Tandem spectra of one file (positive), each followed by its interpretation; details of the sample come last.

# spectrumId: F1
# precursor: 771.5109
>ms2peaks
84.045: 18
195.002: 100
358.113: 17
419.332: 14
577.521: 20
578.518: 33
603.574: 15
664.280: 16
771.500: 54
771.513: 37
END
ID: Tentative composition C40H77NaO10P+. RT 8.5 min.
Assigned peaks: 195.002 = C3H9NaO6P+ | 419.332 = C30H43O+ | 577.521 = C37H69O4+ | 771.513 = C40H77NaO10P+ (precursor)

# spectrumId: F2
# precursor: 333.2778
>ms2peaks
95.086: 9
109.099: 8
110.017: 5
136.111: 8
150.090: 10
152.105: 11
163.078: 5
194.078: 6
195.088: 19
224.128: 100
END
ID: By mass alone: 95.086 C7H11+. Formula: undetermined. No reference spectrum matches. RT 8.5 min.

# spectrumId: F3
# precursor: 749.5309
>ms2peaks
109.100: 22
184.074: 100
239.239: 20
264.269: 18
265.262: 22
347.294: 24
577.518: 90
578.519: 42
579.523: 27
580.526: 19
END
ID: Formula: undetermined. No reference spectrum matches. RT 9.4 min.

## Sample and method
Sample origin: Pseudomonas aeruginosa
Acquired on: maXis
Run details: treatment: bicarbonate; strain: PA14
Study: Bicarbonate and Pseudomonas 3D
